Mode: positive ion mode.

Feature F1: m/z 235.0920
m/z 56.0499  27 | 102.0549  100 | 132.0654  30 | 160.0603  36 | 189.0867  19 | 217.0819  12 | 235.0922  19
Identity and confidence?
Likely Ethylenediaminetriacetic acid, O=C(O)CNCCN(CC(=O)O)CC(=O)O (C8H14N2O6, [M+H]+). Likely class: Carboxylic acids and derivatives. It comes off at 23 s.
Peaks: 56.0499 C3H6N+; 102.0549 C4H8NO2+ (*CCNCC(=O)O); 132.0654 C5H10NO3+; 160.0603 C6H10NO4+ (*CCN(CC(=O)O)CC(=O)O); 189.0867 C7H13N2O4+ loss of CH2O2; 217.0819 C8H13N2O5+ loss of H2O; 235.0922 precursor
Ranked candidates for C8H14N2O6 [M+H]+: Ethylenediaminetriacetic acid, O=C(O)CNCCN(CC(=O)O)CC(=O)O, p=71%; none of these, p=29%

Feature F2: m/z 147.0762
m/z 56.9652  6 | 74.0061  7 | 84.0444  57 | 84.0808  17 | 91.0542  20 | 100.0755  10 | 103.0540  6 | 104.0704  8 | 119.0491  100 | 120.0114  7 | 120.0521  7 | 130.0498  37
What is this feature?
Composition C5H11N2O3+; not identified further. It comes off at 21 s.

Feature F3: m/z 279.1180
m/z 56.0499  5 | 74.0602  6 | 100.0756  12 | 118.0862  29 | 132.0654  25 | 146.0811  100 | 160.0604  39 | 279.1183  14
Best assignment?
Likely Hydroxyethylethylenediaminetriacetic acid, O=C(O)CN(CCO)CCN(CC(=O)O)CC(=O)O (C10H18N2O7, [M+H]+). Likely class: Carboxylic acids and derivatives. It comes off at 24 s.
Peaks: 56.0499 C3H6N+; 74.0602 C3H8NO+; 100.0756 C5H10NO+; 118.0862 C5H12NO2+; 132.0654 C5H10NO3+ (*CN(CCO)CC(=O)O); 146.0811 C6H12NO3+ (*CCN(CCO)CC(=O)O); 160.0604 C6H10NO4+ (*CCN(CC(=O)O)CC(=O)O); 279.1183 precursor
Ranked candidates for C10H18N2O7 [M+H]+: Hydroxyethylethylenediaminetriacetic acid, O=C(O)CN(CCO)CCN(CC(=O)O)CC(=O)O, p=80%; none of these, p=20%

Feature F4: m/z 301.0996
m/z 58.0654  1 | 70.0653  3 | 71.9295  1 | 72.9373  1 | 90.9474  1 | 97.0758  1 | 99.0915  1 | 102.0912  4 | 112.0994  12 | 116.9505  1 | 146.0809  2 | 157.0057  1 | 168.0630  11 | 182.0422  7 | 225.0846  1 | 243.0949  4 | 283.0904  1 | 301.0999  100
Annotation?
[M+Na]+ of C10H18N2O7; best candidate, uncertain: Hydroxyethylethylenediaminetriacetic acid, O=C(O)CN(CCO)CCN(CC(=O)O)CC(=O)O. Likely class: Carboxylic acids and derivatives. It comes off at 24 s.
Peaks: 58.0654 C3H8N+; 70.0653 C4H8N+; 97.0758 C5H9N2+; 99.0915 C5H11N2+; 102.0912 C5H12NO+; 146.0809 C6H12NO3+; 168.0630 C6H11NNaO3+; 182.0422 C6H9NNaO4+; 225.0846 C8H14N2NaO4+ loss of C2H4O3; 243.0949 C8H16N2NaO5+ loss of C2H2O2; 283.0904 C10H16N2NaO6+ loss of H2O; 301.0999 precursor
Ranked candidates for C10H18N2O7 [M+Na]+: Hydroxyethylethylenediaminetriacetic acid, O=C(O)CN(CCO)CCN(CC(=O)O)CC(=O)O, p=65%; O=CC(O)N(CCN(CCO)CC(=O)O)CC(=O)O, p=9%; none of these, p=26%

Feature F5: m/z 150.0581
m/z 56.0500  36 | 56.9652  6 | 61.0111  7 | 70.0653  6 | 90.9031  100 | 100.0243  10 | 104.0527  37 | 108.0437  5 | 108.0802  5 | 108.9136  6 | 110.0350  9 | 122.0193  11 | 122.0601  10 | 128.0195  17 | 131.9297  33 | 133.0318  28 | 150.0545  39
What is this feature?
Methionine, CSCCC(N)C(=O)O; C5H11NO2S, [M+H]+. No standard was run. It comes off at 25 s.

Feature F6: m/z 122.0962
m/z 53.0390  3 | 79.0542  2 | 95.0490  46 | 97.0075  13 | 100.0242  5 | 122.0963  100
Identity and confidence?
Composition C8H12N+; not identified further. It comes off at 26 s.

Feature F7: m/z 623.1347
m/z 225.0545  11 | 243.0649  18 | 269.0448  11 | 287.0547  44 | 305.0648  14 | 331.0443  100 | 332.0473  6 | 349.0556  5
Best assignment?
Formula candidates: C26H27N2O16+ (score 0.33, explains 83%). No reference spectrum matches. It comes off at 22 s.

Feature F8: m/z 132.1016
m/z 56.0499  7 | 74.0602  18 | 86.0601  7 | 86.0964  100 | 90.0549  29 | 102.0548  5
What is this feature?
Tentatively Leucine, CC(C)CC(N)C(=O)O or a related isomer (C6H13NO2, [M+H]+). Likely class: Carboxylic acids and derivatives. It comes off at 24 s.
Peaks: 56.0499 C3H6N+ loss of C3H8O2; 74.0602 C3H8NO+ loss of C3H6O; 86.0601 C4H8NO+ loss of C2H6O; 86.0964 C5H12N+ loss of CH2O2; 90.0549 C3H8NO2+ loss of C3H6; 102.0548 C4H8NO2+ loss of C2H6
Ranked candidates for C6H13NO2 [M+H]+: Leucine, CC(C)CC(N)C(=O)O, p=56%; Isoleucine, CCC(C)C(N)C(=O)O, p=6%; none of these, p=38%

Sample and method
Source: Homo sapiens
Mass spectrometer: Q Exactive
Run details: clinical group: sleep deprivation; extract: methanol-water (4:1); sampling clock time: 17:20; material: blood plasma; method: C18 positive mode Q Exactive; time: Visit1
Data set: ONR Primary - Human-Plasma
